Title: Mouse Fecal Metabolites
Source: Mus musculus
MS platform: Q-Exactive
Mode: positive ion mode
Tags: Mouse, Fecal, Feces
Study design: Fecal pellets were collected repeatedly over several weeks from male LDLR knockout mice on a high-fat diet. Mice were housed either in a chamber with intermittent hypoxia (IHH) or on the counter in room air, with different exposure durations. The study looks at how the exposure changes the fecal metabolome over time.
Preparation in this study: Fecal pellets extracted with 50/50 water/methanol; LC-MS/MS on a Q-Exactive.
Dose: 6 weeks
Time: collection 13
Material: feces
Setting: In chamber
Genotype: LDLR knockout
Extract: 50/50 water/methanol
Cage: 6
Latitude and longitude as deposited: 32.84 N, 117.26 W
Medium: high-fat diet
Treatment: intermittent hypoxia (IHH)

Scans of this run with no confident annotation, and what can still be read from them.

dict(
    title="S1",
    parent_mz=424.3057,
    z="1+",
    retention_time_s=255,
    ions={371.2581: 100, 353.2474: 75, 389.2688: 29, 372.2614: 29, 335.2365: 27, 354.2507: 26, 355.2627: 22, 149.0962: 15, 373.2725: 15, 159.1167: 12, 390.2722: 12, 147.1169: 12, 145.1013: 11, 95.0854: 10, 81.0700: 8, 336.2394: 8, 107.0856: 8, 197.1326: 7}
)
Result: [M+NH4]+ of C24H38O5; probably 3-alpha-7-beta-12-keto, CC(CCC(=O)O)C1CCC2C3C(O)CC4CC(O)CCC4(C)C3CC(=O)C12C or a near isomer. (p = 0.82).
Peak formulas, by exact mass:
389.2688: C24H37O4+
371.2581: C24H35O3+
353.2474: C24H33O2+
335.2365: C24H31O+
197.1326: C15H17+
159.1167: C12H15+
149.0962: C10H13O+
147.1169: C11H15+
145.1013: C11H13+
107.0856: C8H11+
95.0854: C7H11+
81.0700: C6H9+
Ranked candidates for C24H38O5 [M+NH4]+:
3-alpha-7-beta-12-keto, CC(CCC(=O)O)C1CCC2C3C(O)CC4CC(O)CCC4(C)C3CC(=O)C12C: 45%
CC(CCC(=O)O)C1CCC2C3C(=O)C(O)C4CC(O)CCC4(C)C3CCC12C: 5%
3alpha,12beta-Dihydroxy-11-oxo-5beta-cholan-24-oic Acid, CC(CCC(=O)O)C1CCC2C3CCC4CC(O)CCC4(C)C3C(=O)C(O)C12C: 4%
CC(CCC(=O)O)C1CCC2C3OC(=O)CC4CC(O)CCC4(C)C3CCC12C: 3%
CC(CCC(=O)O)C1CC(=O)C2C3CCC4CC(O)CCC4(C)C3CC(O)C12C: 3%
other: 40%

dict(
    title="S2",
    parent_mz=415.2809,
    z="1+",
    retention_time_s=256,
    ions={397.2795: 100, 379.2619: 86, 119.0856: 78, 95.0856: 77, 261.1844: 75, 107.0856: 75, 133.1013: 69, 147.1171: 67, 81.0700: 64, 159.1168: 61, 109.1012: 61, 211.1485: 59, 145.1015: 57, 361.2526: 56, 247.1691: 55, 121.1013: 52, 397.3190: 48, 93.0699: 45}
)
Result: Precursor loses 2 H2O to 379.2619. Low-mass fragments fit 159.1168 C12H15+, 147.1171 C11H15+, 145.1015 C11H13+, 133.1013 C10H13+, 121.1013 C9H13+, 119.0856 C9H11+, 109.1012 C8H13+, 107.0856 C8H11+, 95.0856 C7H11+, 93.0699 C7H9+, 81.0700 C6H9+.

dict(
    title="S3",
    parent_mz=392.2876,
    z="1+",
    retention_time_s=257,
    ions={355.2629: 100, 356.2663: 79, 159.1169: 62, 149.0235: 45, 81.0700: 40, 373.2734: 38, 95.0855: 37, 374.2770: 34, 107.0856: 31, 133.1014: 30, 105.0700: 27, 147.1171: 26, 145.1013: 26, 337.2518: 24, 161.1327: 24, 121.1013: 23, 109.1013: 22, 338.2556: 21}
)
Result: C24H39O4+; most likely C24H38O4 as [M+H]+. No structure assigned. What was isolated is the M+1 isotope of that ion. (p = 0.76)

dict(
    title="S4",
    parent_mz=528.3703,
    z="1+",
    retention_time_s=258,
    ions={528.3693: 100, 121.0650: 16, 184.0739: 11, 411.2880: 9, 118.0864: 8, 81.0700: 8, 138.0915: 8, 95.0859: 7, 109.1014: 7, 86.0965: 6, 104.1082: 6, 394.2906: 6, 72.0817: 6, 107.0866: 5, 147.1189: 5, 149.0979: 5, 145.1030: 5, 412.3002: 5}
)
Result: Low-mass fragments fit 118.0864 C5H12NO2+, 109.1014 C8H13+, 107.0866 C8H11+, 95.0859 C7H11+, 86.0965 C5H12N+, 81.0700 C6H9+, 72.0817 C4H10N+.

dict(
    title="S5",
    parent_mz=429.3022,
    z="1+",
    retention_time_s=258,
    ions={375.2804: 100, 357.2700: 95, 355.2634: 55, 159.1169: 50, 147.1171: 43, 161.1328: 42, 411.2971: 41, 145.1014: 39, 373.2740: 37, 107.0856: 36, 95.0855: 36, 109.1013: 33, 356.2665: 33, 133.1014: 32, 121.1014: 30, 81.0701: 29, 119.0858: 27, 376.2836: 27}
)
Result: Composition C27H41O4+; not identified further. This scan alone may not settle the call. (p = 0.93).
Peak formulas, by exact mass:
373.2740: C24H37O3+
355.2634: C24H35O2+
161.1328: C12H17+
159.1169: C12H15+
147.1171: C11H15+
145.1014: C11H13+
133.1014: C10H13+
121.1014: C9H13+
119.0858: C9H11+
109.1013: C8H13+
107.0856: C8H11+
95.0855: C7H11+
81.0701: C6H9+

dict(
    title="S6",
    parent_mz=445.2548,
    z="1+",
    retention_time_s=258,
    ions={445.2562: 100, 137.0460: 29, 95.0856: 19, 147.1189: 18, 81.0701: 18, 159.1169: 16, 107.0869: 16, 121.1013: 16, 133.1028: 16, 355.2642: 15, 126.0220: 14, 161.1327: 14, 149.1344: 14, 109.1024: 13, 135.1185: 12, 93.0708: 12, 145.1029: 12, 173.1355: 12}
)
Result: Composition C24H38NaO6+; not identified further. Another ion of the same compound would help confirm this.

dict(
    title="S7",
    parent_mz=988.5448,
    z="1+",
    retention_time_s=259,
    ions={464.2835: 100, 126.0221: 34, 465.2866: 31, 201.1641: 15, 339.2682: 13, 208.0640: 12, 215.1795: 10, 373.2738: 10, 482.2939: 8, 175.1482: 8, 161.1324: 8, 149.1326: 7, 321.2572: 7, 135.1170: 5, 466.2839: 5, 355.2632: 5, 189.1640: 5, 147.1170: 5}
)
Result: Low-mass fragments fit 161.1324 C12H17+, 149.1326 C11H17+, 135.1170 C10H15+.

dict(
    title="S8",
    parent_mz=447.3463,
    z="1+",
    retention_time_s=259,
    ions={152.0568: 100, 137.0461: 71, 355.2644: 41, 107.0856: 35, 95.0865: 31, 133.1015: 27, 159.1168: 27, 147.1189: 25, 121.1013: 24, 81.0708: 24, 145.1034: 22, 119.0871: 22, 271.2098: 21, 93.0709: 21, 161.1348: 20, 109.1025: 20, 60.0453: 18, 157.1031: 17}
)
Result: Best ion formula, uncertain: C28H47O4+. This scan alone may not settle the call. Some main peaks are unassigned, so the spectrum may be mixed.

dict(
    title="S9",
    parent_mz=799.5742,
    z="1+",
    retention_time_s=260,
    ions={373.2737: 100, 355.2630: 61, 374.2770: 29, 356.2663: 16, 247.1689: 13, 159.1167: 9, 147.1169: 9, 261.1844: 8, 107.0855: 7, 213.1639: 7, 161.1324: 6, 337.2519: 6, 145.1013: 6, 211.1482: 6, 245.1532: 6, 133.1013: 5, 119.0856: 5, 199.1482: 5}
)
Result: Best ion formula, uncertain: C48H79O9+. Another ion of the same compound would help confirm this. (p = 0.69).
Peak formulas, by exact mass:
373.2737: C24H37O3+
355.2630: C24H35O2+
337.2519: C24H33O+
261.1844: C17H25O2+
247.1689: C16H23O2+
245.1532: C16H21O2+
213.1639: C16H21+
211.1482: C16H19+
199.1482: C15H19+
161.1324: C12H17+
159.1167: C12H15+
147.1169: C11H15+
145.1013: C11H13+
133.1013: C10H13+
119.0856: C9H11+
107.0855: C8H11+

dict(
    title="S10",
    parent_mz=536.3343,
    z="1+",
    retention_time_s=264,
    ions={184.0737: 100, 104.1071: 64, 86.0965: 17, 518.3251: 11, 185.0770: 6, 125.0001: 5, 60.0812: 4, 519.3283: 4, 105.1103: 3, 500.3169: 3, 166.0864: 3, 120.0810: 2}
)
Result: A weak lead: LPC 18:2;O, C26H50NO8P, [M+H]+. (p = 0.94).
Peak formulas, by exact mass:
518.3251: C26H49NO7P+
184.0737: C5H15NO4P+
125.0001: C2H6O4P+
104.1071: C5H14NO+
86.0965: C5H12N+
60.0812: C3H10N+

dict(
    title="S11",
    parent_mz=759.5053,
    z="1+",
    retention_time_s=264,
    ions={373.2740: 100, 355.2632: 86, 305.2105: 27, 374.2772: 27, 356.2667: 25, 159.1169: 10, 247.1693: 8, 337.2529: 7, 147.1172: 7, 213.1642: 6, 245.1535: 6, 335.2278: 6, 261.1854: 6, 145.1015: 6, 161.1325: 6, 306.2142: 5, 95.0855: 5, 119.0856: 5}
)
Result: Low-mass fragments fit 161.1325 C12H17+, 159.1169 C12H15+, 147.1172 C11H15+, 145.1015 C11H13+.

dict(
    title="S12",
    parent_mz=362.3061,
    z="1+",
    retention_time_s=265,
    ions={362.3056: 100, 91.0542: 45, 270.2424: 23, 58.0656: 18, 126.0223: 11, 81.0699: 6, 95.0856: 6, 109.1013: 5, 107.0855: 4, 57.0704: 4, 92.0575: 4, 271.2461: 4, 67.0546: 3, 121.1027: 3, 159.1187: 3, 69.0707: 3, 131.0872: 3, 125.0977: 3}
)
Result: [M]+ of C23H40NO2; a weak lead is C[N+](C)(CCCCCCCCCCCCCC(=O)O)Cc1ccccc1 or something close to it. (p = 0.52).
Peak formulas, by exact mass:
362.3056: C23H40NO2+ precursor
270.2424: C16H32NO2+
109.1013: C8H13+
107.0855: C8H11+
95.0856: C7H11+
91.0542: C7H7+
81.0699: C6H9+
69.0707: C5H9+
67.0546: C5H7+
58.0656: C3H8N+
57.0704: C4H9+
Ranked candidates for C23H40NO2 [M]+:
C[N+](C)(CCCCCCCCCCCCCC(=O)O)Cc1ccccc1: 44%
other: 56%

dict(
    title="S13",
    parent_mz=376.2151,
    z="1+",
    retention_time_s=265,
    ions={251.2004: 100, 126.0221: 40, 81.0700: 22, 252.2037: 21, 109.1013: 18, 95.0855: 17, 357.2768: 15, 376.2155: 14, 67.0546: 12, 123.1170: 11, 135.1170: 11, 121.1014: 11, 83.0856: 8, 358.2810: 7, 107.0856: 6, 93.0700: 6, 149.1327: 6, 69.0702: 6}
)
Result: A weak lead: FA 16:2;O amide of taurine, C18H33NO5S, [M+H]+. (p = 0.62).
Peak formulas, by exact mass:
376.2155: C18H34NO5S+ precursor
251.2004: C16H27O2+
149.1327: C11H17+
135.1170: C10H15+
126.0221: C2H8NO3S+
123.1170: C9H15+
121.1014: C9H13+
109.1013: C8H13+
107.0856: C8H11+
95.0855: C7H11+
93.0700: C7H9+
83.0856: C6H11+
81.0700: C6H9+
69.0702: C5H9+
67.0546: C5H7+

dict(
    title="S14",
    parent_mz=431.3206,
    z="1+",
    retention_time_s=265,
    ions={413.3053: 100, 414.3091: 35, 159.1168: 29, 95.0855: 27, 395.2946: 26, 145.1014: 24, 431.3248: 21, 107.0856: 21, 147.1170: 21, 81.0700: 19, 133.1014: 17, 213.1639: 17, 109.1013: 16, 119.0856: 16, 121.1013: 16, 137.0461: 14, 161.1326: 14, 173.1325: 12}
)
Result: Best ion formula, uncertain: C23H44NO6+. What was isolated is the M+1 isotope of that ion. (p = 0.76)

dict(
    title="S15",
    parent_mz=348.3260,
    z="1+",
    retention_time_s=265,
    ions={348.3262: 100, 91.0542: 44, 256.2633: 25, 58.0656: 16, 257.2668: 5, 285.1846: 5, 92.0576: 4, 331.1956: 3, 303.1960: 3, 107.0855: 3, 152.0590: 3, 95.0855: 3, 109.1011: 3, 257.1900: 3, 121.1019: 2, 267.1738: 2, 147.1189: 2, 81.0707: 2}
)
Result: C23H42NO+; most likely C23H42NO as [M]+. No structure assigned. (p = 0.89).
Peak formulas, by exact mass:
348.3262: C23H42NO+ precursor
256.2633: C16H34NO+
121.1019: C9H13+
109.1011: C8H13+
107.0855: C8H11+
95.0855: C7H11+
91.0542: C7H7+
81.0707: C6H9+
58.0656: C3H8N+
Ranked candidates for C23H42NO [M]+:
C[N+](C)(CCCCCCCCCCCCCCO)Cc1ccccc1 (in silico): 18%
other: 82%

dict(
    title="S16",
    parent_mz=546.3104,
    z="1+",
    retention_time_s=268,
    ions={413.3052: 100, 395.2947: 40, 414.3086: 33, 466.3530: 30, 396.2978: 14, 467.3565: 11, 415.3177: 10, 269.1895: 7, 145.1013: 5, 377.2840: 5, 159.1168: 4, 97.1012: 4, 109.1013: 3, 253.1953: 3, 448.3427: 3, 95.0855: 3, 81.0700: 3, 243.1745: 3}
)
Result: Best ion formula, uncertain: C27H48NO8S+. This scan alone may not settle the call.

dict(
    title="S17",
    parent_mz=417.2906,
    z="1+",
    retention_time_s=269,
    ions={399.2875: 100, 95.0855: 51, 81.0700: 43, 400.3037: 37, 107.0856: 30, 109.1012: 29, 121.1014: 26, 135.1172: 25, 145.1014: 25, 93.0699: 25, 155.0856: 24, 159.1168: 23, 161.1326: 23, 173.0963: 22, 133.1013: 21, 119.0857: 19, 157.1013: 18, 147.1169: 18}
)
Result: Low-mass fragments fit 161.1326 C12H17+, 159.1168 C12H15+, 157.1013 C12H13+, 155.0856 C12H11+, 147.1169 C11H15+, 145.1014 C11H13+, 135.1172 C10H15+, 133.1013 C10H13+, 121.1014 C9H13+, 119.0857 C9H11+, 109.1012 C8H13+, 107.0856 C8H11+, 95.0855 C7H11+, 93.0699 C7H9+, 81.0700 C6H9+.

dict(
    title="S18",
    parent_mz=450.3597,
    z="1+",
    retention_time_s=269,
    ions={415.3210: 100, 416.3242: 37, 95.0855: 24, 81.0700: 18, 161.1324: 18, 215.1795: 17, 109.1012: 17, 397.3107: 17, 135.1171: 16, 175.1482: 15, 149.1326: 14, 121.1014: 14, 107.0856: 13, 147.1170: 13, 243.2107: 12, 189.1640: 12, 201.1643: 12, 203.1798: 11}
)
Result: C27H48NO4+; most likely C27H44O4 as [M+NH4]+. No structure assigned. (p = 0.81).
Peak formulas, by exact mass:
415.3210: C27H43O3+
397.3107: C27H41O2+
243.2107: C18H27+
215.1795: C16H23+
203.1798: C15H23+
201.1643: C15H21+
189.1640: C14H21+
175.1482: C13H19+
161.1324: C12H17+
149.1326: C11H17+
147.1170: C11H15+
135.1171: C10H15+
121.1014: C9H13+
109.1012: C8H13+
107.0856: C8H11+
95.0855: C7H11+
81.0700: C6H9+

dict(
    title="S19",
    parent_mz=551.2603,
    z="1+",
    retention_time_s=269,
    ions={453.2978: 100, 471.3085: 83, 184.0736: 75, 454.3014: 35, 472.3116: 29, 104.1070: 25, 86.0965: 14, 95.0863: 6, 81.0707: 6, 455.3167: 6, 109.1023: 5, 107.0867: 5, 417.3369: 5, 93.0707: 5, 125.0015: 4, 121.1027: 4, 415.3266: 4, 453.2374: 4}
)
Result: Low-mass fragments fit 109.1023 C8H13+, 104.1070 C5H14NO+, 95.0863 C7H11+, 86.0965 C5H12N+, 81.0707 C6H9+. Possible markers: 104.1070 (choline).

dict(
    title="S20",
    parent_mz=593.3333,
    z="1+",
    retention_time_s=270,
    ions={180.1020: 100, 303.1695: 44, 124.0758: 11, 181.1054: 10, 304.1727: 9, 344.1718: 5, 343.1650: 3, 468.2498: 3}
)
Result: [M+H]+ of C33H44N4O6; best candidate, uncertain: Urobilinogen, CCC1=C(C)C(Cc2[nH]c(Cc3[nH]c(CC4NC(=O)C(C)=C4CC)c(C)c3CCC(=O)O)c(CCC(=O)O)c2C)NC1=O. (p = 0.65).
Peak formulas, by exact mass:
303.1695: C17H23N2O3+
180.1020: C10H14NO2+
124.0758: C7H10NO+
Ranked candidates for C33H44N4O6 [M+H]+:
Urobilinogen, CCC1=C(C)C(Cc2[nH]c(Cc3[nH]c(CC4NC(=O)C(C)=C4CC)c(C)c3CCC(=O)O)c(CCC(=O)O)c2C)NC1=O: 65%
CCC1=C(C)C(Cc2[nH]c(Cc3[nH]c(CC4NC(=O)C(CC)=C4C)c(C)c3CCC(=O)O)c(CCC(=O)O)c2C)NC1=O: 6%
other: 29%

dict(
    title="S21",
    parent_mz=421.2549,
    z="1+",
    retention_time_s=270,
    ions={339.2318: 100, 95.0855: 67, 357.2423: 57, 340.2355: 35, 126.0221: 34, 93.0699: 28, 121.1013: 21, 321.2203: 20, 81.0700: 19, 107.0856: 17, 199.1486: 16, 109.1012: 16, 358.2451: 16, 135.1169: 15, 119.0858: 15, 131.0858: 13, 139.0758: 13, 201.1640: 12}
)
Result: C24H37O6+; most likely C24H36O6 as [M+H]+. No structure assigned. (p = 0.86).
Peak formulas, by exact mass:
357.2423: C23H33O3+
339.2318: C23H31O2+
321.2203: C23H29O+
201.1640: C15H21+
199.1486: C15H19+
139.0758: C8H11O2+
135.1169: C10H15+
131.0858: C10H11+
121.1013: C9H13+
119.0858: C9H11+
109.1012: C8H13+
107.0856: C8H11+
95.0855: C7H11+
93.0699: C7H9+
81.0700: C6H9+

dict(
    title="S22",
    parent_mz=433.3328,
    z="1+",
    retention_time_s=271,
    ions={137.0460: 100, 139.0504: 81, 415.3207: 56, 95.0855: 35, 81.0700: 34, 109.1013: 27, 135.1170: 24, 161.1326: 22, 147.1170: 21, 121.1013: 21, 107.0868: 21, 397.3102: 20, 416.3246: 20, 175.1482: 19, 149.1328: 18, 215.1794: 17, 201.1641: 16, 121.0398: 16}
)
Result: Best ion formula, uncertain: C27H45O4+. (p = 0.74).
Peak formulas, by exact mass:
415.3207: C27H43O3+
397.3102: C27H41O2+
215.1794: C16H23+
201.1641: C15H21+
175.1482: C13H19+
161.1326: C12H17+
149.1328: C11H17+
147.1170: C11H15+
135.1170: C10H15+
121.1013: C9H13+
109.1013: C8H13+
95.0855: C7H11+
81.0700: C6H9+

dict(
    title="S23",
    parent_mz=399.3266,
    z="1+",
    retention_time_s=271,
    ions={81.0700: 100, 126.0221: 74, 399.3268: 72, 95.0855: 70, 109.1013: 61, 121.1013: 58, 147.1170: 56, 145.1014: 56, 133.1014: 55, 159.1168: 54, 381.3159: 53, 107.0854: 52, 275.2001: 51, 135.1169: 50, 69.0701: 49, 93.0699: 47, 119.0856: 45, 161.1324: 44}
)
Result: Best ion formula, uncertain: C27H43O2+. (p = 0.80).
Peak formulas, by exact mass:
399.3268: C27H43O2+ precursor
381.3159: C27H41O+
275.2001: C18H27O2+
161.1324: C12H17+
159.1168: C12H15+
147.1170: C11H15+
145.1014: C11H13+
135.1169: C10H15+
133.1014: C10H13+
121.1013: C9H13+
119.0856: C9H11+
109.1013: C8H13+
107.0854: C8H11+
95.0855: C7H11+
93.0699: C7H9+
81.0700: C6H9+
69.0701: C5H9+

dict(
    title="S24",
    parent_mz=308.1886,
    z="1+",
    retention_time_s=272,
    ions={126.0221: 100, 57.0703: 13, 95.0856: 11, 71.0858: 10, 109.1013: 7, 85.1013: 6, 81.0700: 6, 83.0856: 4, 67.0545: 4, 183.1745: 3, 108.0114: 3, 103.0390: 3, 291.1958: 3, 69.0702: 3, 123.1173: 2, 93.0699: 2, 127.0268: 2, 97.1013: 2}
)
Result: C14H30NO4S+; most likely C14H29NO4S as [M+H]+. No structure assigned. (p = 0.99).
Peak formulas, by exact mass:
126.0221: C2H8NO3S+
109.1013: C8H13+
95.0856: C7H11+
85.1013: C6H13+
81.0700: C6H9+
71.0858: C5H11+
57.0703: C4H9+
Ranked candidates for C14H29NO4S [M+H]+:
Tau-C12:0, CCCCCCCCCCCC(=O)NCCS(=O)(=O)O: 20%
other: 80%

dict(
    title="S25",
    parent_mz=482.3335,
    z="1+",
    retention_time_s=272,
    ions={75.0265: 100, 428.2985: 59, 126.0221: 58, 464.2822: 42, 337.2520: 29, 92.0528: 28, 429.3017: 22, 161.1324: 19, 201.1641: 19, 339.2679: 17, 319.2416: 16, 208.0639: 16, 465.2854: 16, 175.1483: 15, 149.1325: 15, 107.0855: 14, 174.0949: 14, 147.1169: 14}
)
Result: [M+H]+ of C27H47NO4S; a weak lead is CSCCNC(=O)CCC(C)C1CCC2C3C(O)CC4CC(O)CCC4(C)C3CC(O)C12C or something close to it. This scan alone may not settle the call. (p = 0.51).
Peak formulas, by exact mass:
428.2985: C27H42NOS+
339.2679: C24H35O+
337.2520: C24H33O+
319.2416: C24H31+
208.0639: C7H14NO4S+
201.1641: C15H21+
175.1483: C13H19+
174.0949: C8H16NOS+
161.1324: C12H17+
149.1325: C11H17+
147.1169: C11H15+
126.0221: C2H8NO3S+
107.0855: C8H11+
92.0528: C3H10NS+
75.0265: C3H7S+
Ranked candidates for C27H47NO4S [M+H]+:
CSCCNC(=O)CCC(C)C1CCC2C3C(O)CC4CC(O)CCC4(C)C3CC(O)C12C: 32%
CSCCNC(=O)CCC(C)C1CCC2C3C(O)C(O)C4CC(O)CCC4(C)C3CCC12C: 11%
other: 57%
